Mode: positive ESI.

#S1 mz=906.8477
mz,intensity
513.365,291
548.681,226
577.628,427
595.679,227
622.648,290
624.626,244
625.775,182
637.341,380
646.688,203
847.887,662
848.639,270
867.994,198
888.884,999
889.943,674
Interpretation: Ion formula probably C57H112NO6+. RT = 72.4 min

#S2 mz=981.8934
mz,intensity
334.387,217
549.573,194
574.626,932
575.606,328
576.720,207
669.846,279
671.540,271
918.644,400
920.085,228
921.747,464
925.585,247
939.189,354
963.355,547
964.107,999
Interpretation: Ion formula probably C63H117N2O5+. This ion alone may not settle the call. RT = 72.4 min

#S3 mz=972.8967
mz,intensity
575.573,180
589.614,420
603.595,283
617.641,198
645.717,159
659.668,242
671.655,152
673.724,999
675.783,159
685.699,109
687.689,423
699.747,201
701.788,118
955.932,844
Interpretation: Ion formula probably C62H118NO6+. RT = 72.5 min.
Peak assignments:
659.668: C45H87O2+
671.655: C42H87O5+
673.724: C47H93O+
701.788: C50H101+

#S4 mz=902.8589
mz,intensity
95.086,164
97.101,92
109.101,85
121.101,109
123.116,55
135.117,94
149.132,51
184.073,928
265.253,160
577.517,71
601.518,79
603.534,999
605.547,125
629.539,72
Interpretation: By mass alone: 149.132 C11H17+, 135.117 C10H15+, 123.116 C9H15+, 121.101 C9H13+, 109.101 C8H13+, 97.101 C7H13+, 95.086 C7H11+. Formula: undetermined. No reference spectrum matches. RT = 72.5 min

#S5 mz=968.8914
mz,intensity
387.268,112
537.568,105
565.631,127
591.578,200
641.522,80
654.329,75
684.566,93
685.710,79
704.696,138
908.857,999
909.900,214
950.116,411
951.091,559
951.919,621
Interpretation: Ion formula probably C63H116NO5+. The selected precursor is its M+2 isotope peak. RT = 72.5 min

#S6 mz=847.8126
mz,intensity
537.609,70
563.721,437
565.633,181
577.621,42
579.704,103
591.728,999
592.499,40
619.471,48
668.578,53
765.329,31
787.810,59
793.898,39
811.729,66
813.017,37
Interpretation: Ion formula probably C55H107O5+. A better scan would help confirm this. Much of the strong signal is not assigned to this ion. RT = 72.5 min

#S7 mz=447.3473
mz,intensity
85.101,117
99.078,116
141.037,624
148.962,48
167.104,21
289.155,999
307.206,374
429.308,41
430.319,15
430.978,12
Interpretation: Ion formula probably C28H47O4+. A better scan would help confirm this. Much of the strong signal is not assigned to this ion. RT = 72.5 min

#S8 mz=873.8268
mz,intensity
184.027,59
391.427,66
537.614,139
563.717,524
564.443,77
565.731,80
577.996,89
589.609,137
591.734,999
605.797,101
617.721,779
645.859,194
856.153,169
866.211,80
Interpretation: Ion formula probably C57H109O5+. A better scan would help confirm this. RT = 72.6 min

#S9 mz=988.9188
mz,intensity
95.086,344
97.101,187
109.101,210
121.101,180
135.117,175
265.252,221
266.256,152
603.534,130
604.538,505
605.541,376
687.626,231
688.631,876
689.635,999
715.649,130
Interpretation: Ion formula probably C63H120NO6+. The selected precursor is its M+2 isotope peak. RT = 72.6 min

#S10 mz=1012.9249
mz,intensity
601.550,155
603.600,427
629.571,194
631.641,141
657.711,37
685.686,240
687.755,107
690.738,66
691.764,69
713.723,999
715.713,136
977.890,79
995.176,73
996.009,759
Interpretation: Composition C65H122NO6+; not identified further. A better scan would help confirm this. RT = 72.7 min

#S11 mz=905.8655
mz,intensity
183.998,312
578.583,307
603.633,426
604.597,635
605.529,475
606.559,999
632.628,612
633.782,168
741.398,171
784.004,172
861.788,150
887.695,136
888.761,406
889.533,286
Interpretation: Ion formula probably C57H113N2O5+. This ion alone may not settle the call. RT = 72.7 min

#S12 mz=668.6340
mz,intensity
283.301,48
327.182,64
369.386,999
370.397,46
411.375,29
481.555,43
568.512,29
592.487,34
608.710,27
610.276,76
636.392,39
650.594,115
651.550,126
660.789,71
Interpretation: Ion formula probably C45H82NO2+. A better scan would help confirm this. RT = 72.8 min

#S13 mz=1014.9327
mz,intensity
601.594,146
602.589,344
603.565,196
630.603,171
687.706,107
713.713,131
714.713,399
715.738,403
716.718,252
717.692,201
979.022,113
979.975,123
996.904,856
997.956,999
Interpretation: Ion formula probably C65H122NO6+. The selected precursor is its M+2 isotope peak. RT = 72.8 min

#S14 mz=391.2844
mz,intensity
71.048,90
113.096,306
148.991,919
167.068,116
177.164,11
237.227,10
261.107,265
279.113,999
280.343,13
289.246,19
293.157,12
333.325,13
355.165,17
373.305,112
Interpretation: Composition C24H39O4+; not identified further. A better scan would help confirm this. Much of the strong signal is not assigned to this ion. RT = 72.9 min

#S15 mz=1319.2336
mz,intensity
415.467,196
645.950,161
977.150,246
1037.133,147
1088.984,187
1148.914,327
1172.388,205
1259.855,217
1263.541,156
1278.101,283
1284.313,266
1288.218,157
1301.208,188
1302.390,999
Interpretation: Ion formula probably C90H160NO4+. This ion alone may not settle the call. Much of the strong signal is not assigned to this ion. RT = 72.9 min

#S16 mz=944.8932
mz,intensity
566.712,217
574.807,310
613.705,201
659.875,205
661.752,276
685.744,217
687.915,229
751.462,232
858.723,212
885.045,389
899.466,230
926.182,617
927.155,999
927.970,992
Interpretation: Ion formula probably C61H116NO5+. The selected precursor is its M+2 isotope peak. RT = 73.0 min

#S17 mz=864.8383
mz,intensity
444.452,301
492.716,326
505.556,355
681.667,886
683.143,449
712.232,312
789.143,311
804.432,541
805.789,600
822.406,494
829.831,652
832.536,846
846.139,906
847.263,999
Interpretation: Ion formula probably C55H110NO5+. A better scan would help confirm this. RT = 73.0 min

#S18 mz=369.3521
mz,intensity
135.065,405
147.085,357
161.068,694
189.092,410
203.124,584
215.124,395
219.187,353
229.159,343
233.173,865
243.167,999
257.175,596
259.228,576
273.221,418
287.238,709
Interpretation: Composition C27H45+; not identified further. A better scan would help confirm this. Much of the strong signal is not assigned to this ion. RT = 73.1 min

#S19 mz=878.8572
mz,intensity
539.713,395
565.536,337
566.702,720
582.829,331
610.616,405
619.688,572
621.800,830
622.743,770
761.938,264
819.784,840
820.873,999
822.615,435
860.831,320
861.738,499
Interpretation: Ion formula probably C56H112NO5+. A better scan would help confirm this. RT = 73.1 min

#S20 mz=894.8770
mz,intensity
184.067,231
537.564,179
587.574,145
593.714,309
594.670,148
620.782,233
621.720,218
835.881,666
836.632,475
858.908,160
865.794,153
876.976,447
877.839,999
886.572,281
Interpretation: Ion formula probably C57H114NO5+. The selected precursor is its M+2 isotope peak. RT = 73.1 min

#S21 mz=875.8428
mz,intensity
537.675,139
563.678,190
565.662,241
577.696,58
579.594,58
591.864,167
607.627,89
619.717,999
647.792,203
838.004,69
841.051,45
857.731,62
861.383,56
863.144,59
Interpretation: Ion formula probably C57H111O5+. A better scan would help confirm this. RT = 73.1 min

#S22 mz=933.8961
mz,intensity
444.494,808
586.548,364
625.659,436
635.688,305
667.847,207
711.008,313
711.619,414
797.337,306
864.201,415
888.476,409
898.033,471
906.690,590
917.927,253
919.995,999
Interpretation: Ion formula probably C59H117N2O5+. This ion alone may not settle the call. RT = 73.2 min

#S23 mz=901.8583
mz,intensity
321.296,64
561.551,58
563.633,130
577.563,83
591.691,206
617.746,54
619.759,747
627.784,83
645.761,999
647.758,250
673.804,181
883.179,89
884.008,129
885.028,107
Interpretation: Ion formula probably C59H113O5+. A better scan would help confirm this. RT = 73.2 min

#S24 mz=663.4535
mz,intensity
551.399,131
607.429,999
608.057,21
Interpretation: Likely Tris(2,4-di-tert-butylphenyl)phosphate, CC(C)(C)c1ccc(OP(=O)(Oc2ccc(C(C)(C)C)cc2C(C)(C)C)Oc2ccc(C(C)(C)C)cc2C(C)(C)C)c(C(C)(C)C)c1 (C42H63O4P, [M+H]+). A better scan would help confirm this. RT = 73.2 min.
Peak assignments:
607.429: C39H60O3P+
Ranked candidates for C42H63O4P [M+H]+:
74% Tris(2,4-di-tert-butylphenyl)phosphate, CC(C)(C)c1ccc(OP(=O)(Oc2ccc(C(C)(C)C)cc2C(C)(C)C)Oc2ccc(C(C)(C)C)cc2C(C)(C)C)c(C(C)(C)C)c1
4% tris(3,5-ditert-butylphenyl) phosphate, CC(C)(C)c1cc(OP(=O)(Oc2cc(C(C)(C)C)cc(C(C)(C)C)c2)Oc2cc(C(C)(C)C)cc(C(C)(C)C)c2)cc(C(C)(C)C)c1
22% none of these

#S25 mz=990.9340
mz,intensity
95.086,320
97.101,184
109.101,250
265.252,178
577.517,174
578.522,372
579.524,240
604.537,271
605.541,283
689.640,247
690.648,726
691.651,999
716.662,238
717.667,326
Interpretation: By mass alone: 109.101 C8H13+, 97.101 C7H13+, 95.086 C7H11+. Formula: undetermined. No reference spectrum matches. RT = 73.3 min

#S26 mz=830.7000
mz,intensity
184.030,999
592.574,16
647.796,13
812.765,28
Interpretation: Ion formula probably C48H97NO7P+. A better scan would help confirm this. RT = 73.3 min

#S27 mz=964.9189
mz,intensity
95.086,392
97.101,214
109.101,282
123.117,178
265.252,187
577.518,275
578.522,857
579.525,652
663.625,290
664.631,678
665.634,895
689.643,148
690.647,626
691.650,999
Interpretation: By mass alone: 123.117 C9H15+, 109.101 C8H13+, 97.101 C7H13+, 95.086 C7H11+. Formula: undetermined. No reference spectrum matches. RT = 73.3 min

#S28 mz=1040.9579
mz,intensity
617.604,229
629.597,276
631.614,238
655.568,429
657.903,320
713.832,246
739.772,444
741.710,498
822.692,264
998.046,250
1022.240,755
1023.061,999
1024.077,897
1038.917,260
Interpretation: Ion formula probably C67H126NO6+. RT = 73.4 min

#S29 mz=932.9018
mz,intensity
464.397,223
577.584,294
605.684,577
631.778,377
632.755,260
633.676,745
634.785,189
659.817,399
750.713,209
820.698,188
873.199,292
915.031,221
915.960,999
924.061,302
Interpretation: Ion formula probably C60H118NO5+. RT = 73.4 min

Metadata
Sample origin: Homo sapiens
MS platform: LTQ Orbitrap Velos
Strain: Calu-3
Material: cultured lung cells, lipid extract
Time: 7 h
Method: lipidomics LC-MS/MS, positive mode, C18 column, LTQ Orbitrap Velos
Treatment: mock infection
Extract: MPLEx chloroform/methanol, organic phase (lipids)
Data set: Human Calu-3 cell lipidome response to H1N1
Keywords: omics, lipidomics, H7N9
